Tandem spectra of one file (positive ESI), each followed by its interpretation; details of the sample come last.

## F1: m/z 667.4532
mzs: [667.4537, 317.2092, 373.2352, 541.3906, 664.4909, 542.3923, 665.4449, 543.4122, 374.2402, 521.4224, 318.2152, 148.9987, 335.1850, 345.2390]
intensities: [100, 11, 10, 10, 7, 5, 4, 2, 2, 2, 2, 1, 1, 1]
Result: Best ion formula, uncertain: C39H64NaO7+. This scan alone may not settle the call. Estimated probability 0.78. tR 635 s.
Peaks: 667.4537 C39H64NaO7+ (precursor); 541.3906 C34H53O5+; 521.4224 C32H57O5+; 345.2390 C20H34NaO3+; 335.1850 C19H27O5+

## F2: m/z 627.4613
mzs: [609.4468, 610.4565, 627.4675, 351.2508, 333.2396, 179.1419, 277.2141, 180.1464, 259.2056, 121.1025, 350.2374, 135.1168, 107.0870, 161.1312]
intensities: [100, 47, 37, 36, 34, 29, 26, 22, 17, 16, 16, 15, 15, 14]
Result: Best ion formula, uncertain: C39H63O6+. This scan alone may not settle the call. tR 635 s.

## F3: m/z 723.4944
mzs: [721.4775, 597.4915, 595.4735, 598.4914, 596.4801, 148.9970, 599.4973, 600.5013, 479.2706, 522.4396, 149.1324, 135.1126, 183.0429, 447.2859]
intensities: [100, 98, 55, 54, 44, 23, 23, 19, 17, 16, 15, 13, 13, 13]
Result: Best ion formula, uncertain: C41H72O8P+. tR 635 s.

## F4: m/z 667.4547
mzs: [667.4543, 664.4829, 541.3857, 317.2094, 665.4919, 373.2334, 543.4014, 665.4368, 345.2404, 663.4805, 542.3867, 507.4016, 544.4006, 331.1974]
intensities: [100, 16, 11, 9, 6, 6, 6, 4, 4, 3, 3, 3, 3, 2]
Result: Best ion formula, uncertain: C39H64NaO7+. Estimated probability 0.59. tR 636 s.
Peaks: 667.4543 C39H64NaO7+ (precursor); 373.2334 C21H34NaO4+

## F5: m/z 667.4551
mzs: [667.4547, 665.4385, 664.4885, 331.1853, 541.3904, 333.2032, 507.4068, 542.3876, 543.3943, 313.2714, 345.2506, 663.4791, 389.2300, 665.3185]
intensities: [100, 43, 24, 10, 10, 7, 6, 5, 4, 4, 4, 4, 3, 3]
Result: Best ion formula, uncertain: C39H64NaO7+. This scan alone may not settle the call. tR 637 s.

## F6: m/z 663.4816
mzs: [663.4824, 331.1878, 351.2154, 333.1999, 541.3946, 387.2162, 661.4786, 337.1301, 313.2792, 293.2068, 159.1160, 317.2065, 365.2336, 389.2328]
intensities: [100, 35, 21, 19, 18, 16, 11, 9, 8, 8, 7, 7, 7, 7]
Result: Best ion formula, uncertain: C37H68NaO8+. This scan alone may not settle the call. tR 637 s.

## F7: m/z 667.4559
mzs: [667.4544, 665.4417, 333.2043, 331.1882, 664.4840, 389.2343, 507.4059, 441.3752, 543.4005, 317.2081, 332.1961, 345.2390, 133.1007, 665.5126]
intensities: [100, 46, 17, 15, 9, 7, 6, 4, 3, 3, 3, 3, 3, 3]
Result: Best ion formula, uncertain: C39H64NaO7+. This scan alone may not settle the call. tR 638 s.

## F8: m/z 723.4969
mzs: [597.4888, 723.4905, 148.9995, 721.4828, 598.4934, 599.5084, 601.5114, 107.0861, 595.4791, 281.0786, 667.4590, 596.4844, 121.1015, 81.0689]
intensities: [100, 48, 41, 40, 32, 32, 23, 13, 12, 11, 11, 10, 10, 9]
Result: Likely formula C41H71O8P ([M+H]+, ion C41H72O8P+). Likely class: Glycerophospholipids. Estimated probability 0.87. tR 638 s.
Candidates for C41H71O8P [M+H]+, with the chance of each: CCC=CCC=CCC=CCCCCCCCC(=O)OC(COC(=O)CCCCCCCC=CCC=CCCCCC)COP(=O)(O)OCC, p=0.30; other, p=0.70
Peaks: 723.4905 C41H72O8P+ (precursor); 597.4888 C39H65O4+; 281.0786 C10H18O7P+; 148.9995 C4H6O4P+; 121.1015 C9H13+; 107.0861 C8H11+; 81.0689 C6H9+

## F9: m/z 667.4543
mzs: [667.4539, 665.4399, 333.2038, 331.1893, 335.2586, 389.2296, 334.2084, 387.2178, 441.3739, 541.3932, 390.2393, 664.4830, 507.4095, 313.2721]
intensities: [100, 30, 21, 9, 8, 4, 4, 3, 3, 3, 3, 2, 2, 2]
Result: Best ion formula, uncertain: C39H64NaO7+. This scan alone may not settle the call. Estimated probability 0.76. tR 639 s.
Peaks: 667.4539 C39H64NaO7+ (precursor); 441.3739 C30H49O2+; 389.2296 C21H34NaO5+; 387.2178 C23H31O5+; 335.2586 C21H35O3+; 333.2038 C18H30NaO4+; 313.2721 C19H37O3+

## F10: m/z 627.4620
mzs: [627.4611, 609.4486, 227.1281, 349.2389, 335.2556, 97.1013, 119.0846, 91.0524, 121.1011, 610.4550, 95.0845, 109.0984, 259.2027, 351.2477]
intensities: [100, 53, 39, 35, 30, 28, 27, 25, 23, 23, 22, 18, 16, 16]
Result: Best ion formula, uncertain: C39H63O6+. tR 639 s.

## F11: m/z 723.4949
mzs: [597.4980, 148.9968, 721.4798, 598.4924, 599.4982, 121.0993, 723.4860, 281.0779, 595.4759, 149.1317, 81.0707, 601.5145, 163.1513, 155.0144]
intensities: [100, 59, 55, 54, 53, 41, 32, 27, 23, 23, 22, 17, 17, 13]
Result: Best ion formula, uncertain: C41H72O8P+. This scan alone may not settle the call. tR 640 s.

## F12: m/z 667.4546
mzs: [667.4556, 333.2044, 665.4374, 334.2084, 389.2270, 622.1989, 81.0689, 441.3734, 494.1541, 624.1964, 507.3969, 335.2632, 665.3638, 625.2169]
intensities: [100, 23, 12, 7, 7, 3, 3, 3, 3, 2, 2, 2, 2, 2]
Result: Best ion formula, uncertain: C39H64NaO7+. This scan alone may not settle the call. tR 640 s.

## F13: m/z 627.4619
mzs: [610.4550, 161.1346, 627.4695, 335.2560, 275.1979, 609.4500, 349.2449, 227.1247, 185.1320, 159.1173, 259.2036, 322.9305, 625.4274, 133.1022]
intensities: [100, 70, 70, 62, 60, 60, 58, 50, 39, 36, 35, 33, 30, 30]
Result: Losses from the precursor: H2O to 609.4500. By mass alone: 159.1173 C12H15+. tR 640 s.

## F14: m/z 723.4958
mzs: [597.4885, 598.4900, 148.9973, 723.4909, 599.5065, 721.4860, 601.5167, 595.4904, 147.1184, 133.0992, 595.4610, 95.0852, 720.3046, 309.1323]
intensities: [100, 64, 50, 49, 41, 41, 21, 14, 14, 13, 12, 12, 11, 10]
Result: Likely formula C41H71O8P ([M+H]+, ion C41H72O8P+). Likely class: Glycerophospholipids. Estimated probability 0.75. tR 641 s.
Candidates for C41H71O8P [M+H]+, with the chance of each: CCC=CCC=CCC=CCC=CCCCCCCCCC(=O)OC(COC(=O)CCCCCCCC=CCCCC)COP(=O)(O)OCC, p=0.07; CCC=CCC=CCC=CCC=CCCCCCCC(=O)OC(COC(=O)CCCCCCCC=CCCCCCC)COP(=O)(O)OCC, p=0.07; CCC=CCC=CCC=CCCCCCC(=O)OC(COC(=O)CCCCCCCCCC=CCC=CCCCCC)COP(=O)(O)OCC, p=0.07; CCC=CCC=CCC=CCC=CCCCCC(=O)OC(COC(=O)CCCCCCCC=CCCCCCCCC)COP(=O)(O)OCC, p=0.06; CCC=CCC=CCC=CCCCCCCCC(=O)OC(COC(=O)CCCCCCCC=CCC=CCCCCC)COP(=O)(O)OCC, p=0.05; other, p=0.68
Peaks: 601.5167 C39H69O4+; 599.5065 C39H67O4+; 95.0852 C7H11+

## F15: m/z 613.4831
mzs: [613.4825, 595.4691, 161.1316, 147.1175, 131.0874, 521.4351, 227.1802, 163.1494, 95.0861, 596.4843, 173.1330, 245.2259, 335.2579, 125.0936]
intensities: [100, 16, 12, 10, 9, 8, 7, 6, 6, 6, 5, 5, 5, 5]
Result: Ion formula C39H65O5+; adduct and structure open. tR 641 s.

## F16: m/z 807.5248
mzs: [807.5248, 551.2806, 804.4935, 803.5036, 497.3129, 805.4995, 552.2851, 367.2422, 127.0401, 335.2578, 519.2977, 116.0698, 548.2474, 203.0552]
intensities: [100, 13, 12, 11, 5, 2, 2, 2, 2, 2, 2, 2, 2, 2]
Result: By mass alone: 116.0698 C5H10NO2+. tR 642 s.

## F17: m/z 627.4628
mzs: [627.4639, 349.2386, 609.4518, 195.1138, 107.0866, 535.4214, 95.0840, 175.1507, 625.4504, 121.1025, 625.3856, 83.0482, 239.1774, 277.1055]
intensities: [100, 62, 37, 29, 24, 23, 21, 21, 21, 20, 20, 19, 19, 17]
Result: Best ion formula, uncertain: C39H63O6+. This scan alone may not settle the call. tR 643 s.

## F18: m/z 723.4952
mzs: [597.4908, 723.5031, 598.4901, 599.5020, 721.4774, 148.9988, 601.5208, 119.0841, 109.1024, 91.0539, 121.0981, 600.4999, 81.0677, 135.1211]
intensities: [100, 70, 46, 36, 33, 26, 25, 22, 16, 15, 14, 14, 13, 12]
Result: By mass alone: 91.0539 C7H7+. tR 643 s.

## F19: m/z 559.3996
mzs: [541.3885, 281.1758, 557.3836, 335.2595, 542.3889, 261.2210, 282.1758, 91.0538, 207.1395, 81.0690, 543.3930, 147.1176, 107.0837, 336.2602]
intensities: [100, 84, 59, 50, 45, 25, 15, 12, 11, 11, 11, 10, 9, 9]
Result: Best ion formula, uncertain: C34H55O6+. Estimated probability 0.77. tR 645 s.
Peaks: 541.3885 C34H53O5+ (H2O lost); 335.2595 C21H35O3+; 281.1758 C16H25O4+; 261.2210 C18H29O+; 147.1176 C11H15+; 91.0538 C7H7+; 81.0690 C6H9+

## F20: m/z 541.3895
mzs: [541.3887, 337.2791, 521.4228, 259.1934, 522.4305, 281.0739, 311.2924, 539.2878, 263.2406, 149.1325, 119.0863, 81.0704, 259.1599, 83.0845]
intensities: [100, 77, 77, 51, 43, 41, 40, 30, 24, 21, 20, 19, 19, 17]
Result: Best ion formula, uncertain: C34H53O5+. This scan alone may not settle the call. Some main peaks are unassigned, so the spectrum may be mixed. tR 646 s.

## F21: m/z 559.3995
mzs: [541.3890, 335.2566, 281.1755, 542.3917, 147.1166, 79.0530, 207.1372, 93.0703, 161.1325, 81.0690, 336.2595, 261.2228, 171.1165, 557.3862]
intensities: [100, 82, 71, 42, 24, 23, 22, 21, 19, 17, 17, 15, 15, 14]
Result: Best ion formula, uncertain: C34H55O6+. Estimated probability 0.77. tR 647 s.
Peaks: 541.3890 C34H53O5+ (H2O lost); 335.2566 C21H35O3+; 281.1755 C16H25O4+; 207.1372 C13H19O2+; 171.1165 C13H15+; 161.1325 C12H17+; 147.1166 C11H15+; 93.0703 C7H9+; 81.0690 C6H9+

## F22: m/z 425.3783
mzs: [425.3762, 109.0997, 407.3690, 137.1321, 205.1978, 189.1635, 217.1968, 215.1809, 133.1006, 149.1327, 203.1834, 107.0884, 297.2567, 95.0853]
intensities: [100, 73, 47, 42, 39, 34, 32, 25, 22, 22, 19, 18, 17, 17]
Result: Ion formula C30H49O+; adduct and structure open. tR 647 s.

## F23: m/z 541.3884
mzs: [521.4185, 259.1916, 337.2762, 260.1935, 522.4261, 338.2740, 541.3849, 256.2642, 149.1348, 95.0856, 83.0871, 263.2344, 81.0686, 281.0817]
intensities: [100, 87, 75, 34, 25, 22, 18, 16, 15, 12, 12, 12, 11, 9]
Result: Best ion formula, uncertain: C34H53O5+. This scan alone may not settle the call. tR 647 s.

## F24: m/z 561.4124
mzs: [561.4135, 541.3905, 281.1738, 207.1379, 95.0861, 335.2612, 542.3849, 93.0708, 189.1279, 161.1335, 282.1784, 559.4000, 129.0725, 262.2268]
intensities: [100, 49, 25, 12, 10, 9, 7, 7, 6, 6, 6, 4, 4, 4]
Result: Ion formula C32H58NaO6+; adduct and structure open. This ion alone may not settle the call. tR 648 s.

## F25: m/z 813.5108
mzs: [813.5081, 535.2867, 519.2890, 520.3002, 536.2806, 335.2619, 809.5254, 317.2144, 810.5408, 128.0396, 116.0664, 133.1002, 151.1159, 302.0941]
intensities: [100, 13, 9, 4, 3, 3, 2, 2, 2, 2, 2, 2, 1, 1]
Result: Best ion formula, uncertain: C45H74NaO11+. This scan alone may not settle the call. tR 651 s.

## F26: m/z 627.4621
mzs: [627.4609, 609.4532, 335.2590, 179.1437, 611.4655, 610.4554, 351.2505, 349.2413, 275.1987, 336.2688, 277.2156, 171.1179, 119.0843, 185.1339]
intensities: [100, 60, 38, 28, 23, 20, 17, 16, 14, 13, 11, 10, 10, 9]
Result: Best ion formula, uncertain: C39H63O6+. This scan alone may not settle the call. Estimated probability 0.85. tR 652 s.
Peaks: 627.4609 C39H63O6+ (precursor); 609.4532 C39H61O5+ (H2O lost); 335.2590 C21H35O3+; 277.2156 C18H29O2+; 179.1437 C12H19O+

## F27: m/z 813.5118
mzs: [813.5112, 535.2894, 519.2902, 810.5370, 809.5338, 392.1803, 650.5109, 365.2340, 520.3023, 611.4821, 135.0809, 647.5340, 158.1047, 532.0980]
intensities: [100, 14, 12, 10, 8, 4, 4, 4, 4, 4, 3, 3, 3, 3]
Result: Best ion formula, uncertain: C45H74NaO11+. This scan alone may not settle the call. Estimated probability 0.79. tR 653 s.
Peaks: 813.5112 C45H74NaO11+ (precursor); 647.5340 C42H72NaO3+; 519.2902 C27H44NaO8+; 392.1803 C19H29NaO7+•; 365.2340 C21H33O5+; 135.0809 C9H11O+

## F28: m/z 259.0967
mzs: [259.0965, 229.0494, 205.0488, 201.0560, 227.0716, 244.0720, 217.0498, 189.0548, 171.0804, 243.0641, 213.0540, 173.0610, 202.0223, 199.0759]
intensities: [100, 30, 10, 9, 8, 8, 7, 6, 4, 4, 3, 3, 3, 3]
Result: Likely formula C15H14O4 ([M+H]+, ion C15H15O4+). Estimated probability 0.89. tR 653 s.
Candidates for C15H14O4 [M+H]+, with the chance of each: Xanthoxyletin, COc1c2c(cc3oc(=O)ccc13)OC(C)(C)C=C2, p=0.24; 5-Methoxyseselin, COc1cc2c(c3oc(=O)ccc13)C=CC(C)(C)O2, p=0.07; other, p=0.69
Peaks: 259.0965 C15H15O4+ (precursor); 244.0720 C14H12O4+•; 243.0641 C14H11O4+ (CH4 lost); 229.0494 C13H9O4+ (C2H6 lost); 217.0498 C12H9O4+ (C3H6 lost); 213.0540 C13H9O3+ (C2H6O lost); 205.0488 C11H9O4+ (C4H6 lost); 199.0759 C13H11O2+ (C2H4O2 lost); 189.0548 C11H9O3+ (C4H6O lost); 171.0804 C12H11O+ (C3H4O3 lost)

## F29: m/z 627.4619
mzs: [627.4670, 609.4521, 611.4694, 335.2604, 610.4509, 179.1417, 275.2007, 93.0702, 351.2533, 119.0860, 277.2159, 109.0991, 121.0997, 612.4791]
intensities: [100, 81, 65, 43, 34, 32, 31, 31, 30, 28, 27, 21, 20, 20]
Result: Losses from the precursor: H2O to 609.4521. By mass alone: 119.0860 C9H11+, 93.0702 C7H9+. tR 654 s.

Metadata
Source: Citrus sinensis
Instrument: maXis 4G
Preparation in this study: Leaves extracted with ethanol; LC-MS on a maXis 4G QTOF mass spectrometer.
Extract: ethanol
Material: leaf
Method: maXis 4G LC-MS
Dataset: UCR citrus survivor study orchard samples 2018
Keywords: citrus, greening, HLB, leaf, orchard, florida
